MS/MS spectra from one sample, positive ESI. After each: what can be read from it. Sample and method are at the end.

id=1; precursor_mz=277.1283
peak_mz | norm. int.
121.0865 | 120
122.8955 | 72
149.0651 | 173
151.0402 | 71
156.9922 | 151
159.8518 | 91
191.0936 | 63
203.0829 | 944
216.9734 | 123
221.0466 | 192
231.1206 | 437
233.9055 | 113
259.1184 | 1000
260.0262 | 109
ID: Mass differences fit H2O to 259.1184. Low-mass fragments fit 121.0865 C5H13O3+. Retention 114 s.

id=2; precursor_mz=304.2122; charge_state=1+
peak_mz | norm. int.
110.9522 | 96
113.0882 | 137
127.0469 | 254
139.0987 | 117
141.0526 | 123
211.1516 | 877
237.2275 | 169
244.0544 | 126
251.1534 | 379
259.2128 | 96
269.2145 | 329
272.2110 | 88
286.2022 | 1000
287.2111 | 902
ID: Mass differences fit H2O to 286.2022. Retention 378 s.

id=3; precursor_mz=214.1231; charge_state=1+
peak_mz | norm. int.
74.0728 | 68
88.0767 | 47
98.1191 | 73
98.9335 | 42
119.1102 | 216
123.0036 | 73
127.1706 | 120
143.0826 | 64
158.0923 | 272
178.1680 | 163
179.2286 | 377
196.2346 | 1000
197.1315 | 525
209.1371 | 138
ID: Ion formula probably C14H16NO+. A better scan would help confirm this. Some main peaks are unassigned, so the spectrum may be mixed. Retention 525 s.

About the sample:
Organism or sample type: Homo sapiens
Instrument: LTQ Orbitrap Velos
Preparation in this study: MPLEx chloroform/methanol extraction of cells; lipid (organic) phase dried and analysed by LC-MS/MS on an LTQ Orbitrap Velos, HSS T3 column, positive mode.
Time: 12 h
Material: primary lung fibroblasts
Method: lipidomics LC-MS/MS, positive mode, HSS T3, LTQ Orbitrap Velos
Treatment: icMERS-CoV infection
Dataset: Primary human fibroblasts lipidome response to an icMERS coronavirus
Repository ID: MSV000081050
